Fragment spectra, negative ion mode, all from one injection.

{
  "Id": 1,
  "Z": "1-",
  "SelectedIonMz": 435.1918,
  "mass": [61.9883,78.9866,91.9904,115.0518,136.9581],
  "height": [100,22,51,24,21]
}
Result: Fragments with one fitting formula: 115.0518 C4H7N2O2-. Formula candidates: C25H27N2O5-, score 0.17. Retention 1.3 min. Energy setting: 53.

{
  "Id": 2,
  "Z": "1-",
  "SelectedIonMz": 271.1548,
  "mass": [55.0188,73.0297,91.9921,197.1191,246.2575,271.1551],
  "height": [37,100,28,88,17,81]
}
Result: Best ion formula, uncertain: C14H23O5-. Retention 1.4 min. Energy setting: 53.

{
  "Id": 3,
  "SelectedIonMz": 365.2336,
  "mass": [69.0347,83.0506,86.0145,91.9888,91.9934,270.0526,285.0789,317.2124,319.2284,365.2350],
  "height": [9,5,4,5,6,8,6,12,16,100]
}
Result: Losses from the precursor: CH2O2 to 319.2284. Fragment formulas: 319.2284 C20H31O3-, 317.2124 C20H29O3-, 83.0506 C5H7O-, 69.0347 C4H5O-. Best ion formula, uncertain: C21H33O5-. Retention 1.6 min. Energy setting: 53.

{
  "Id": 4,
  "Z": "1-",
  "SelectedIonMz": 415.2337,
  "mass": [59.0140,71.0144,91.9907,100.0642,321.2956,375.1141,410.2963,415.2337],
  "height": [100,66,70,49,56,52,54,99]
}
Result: Best ion formula, uncertain: C21H35O8-. A better scan would help confirm this. Retention 1.7 min. Energy setting: 53.

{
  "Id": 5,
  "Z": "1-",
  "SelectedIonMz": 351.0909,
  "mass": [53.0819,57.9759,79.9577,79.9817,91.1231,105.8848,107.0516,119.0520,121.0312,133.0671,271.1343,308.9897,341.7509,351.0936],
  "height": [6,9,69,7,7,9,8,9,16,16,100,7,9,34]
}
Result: Losses from the precursor: SO3 to 271.1343. Formula candidates: C17H19O6S-, score 0.12. Retention 2.0 min. Energy setting: 53.

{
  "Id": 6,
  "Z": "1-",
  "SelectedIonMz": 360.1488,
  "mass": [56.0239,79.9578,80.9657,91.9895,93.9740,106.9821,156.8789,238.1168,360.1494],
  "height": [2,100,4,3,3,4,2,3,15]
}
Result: Formula candidates: C16H26NO6S-, score 0.62. The first would be C16H27NO6S as [M-H]-. Retention 2.0 min. Energy setting: 53.

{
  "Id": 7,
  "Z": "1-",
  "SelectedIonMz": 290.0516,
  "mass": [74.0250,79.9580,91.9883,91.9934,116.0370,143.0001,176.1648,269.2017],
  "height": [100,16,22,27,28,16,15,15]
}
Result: Fragments with one fitting formula: 74.0250 C2H4NO2-. Formula candidates: C10H12NO9-, score 0.83. The first would be C10H13NO9 as [M-H]-. Retention 2.1 min. Energy setting: 53.

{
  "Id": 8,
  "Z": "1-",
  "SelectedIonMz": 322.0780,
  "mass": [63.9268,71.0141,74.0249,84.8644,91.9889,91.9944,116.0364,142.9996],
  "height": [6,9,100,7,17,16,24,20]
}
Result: Fragments with one fitting formula: 74.0249 C2H4NO2-, 71.0141 C3H3O2-. Retention 2.1 min. Energy setting: 53.

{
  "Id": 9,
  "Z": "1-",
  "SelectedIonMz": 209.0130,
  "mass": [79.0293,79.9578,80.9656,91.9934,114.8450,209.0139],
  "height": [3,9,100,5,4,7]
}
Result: Reads as inorganic or metal-containing ion. Retention 2.3 min. Energy setting: 53.

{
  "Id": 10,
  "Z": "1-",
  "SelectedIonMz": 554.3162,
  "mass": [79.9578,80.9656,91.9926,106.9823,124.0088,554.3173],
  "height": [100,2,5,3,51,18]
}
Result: Likely formula C29H49NO7S ([M-H]-, ion C29H48NO7S-). Class: Steroids and steroid derivatives. A better scan would help confirm this. Retention 2.6 min. Energy setting: 53.

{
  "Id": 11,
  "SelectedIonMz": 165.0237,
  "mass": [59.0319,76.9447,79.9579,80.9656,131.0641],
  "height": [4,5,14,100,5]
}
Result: Reads as inorganic or metal-containing ion. Retention 3.0 min. Energy setting: 53.

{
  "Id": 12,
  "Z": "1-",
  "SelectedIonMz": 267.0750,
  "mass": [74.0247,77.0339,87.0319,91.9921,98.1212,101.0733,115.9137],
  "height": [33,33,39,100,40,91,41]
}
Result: Best ion formula, uncertain: C9H16ClN2O5-. Another ion of the same compound would help confirm this. Retention 3.0 min. Energy setting: 53.

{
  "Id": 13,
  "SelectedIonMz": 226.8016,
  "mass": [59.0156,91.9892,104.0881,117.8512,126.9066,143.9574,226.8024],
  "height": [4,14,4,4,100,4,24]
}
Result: Reads as inorganic or metal-containing ion. Retention 3.3 min. Energy setting: 53.

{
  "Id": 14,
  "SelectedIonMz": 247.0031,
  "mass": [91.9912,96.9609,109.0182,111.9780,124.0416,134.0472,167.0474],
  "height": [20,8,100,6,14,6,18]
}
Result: Losses from the precursor: SO3 to 167.0474. Retention 3.4 min. Energy setting: 53.

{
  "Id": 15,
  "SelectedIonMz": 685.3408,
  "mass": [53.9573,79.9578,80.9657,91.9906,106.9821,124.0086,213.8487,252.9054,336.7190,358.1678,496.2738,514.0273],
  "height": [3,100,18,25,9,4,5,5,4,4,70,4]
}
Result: Formula candidates: C37H48F3N4O3S-, score 0.17. Retention 3.5 min. Energy setting: 53.

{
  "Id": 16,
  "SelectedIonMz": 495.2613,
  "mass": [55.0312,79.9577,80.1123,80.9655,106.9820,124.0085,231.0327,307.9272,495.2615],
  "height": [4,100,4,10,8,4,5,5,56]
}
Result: Likely formula C26H41NO6S ([M-H]-, ion C26H40NO6S-). Class: Steroids and steroid derivatives. The selected precursor is its M+1 isotope peak. Retention 4.6 min. Energy setting: 53.

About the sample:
Organism: Mus musculus
Acquired on: Thermo Q Exactive Orbitrap
This injection: material: duodenum intestinal content; dose: 3 µg per mouse; treatment: intracerebroventricular leptin; time: 4 h after injection; sample source: Intestinal content; treatment group: Leptin
Dataset: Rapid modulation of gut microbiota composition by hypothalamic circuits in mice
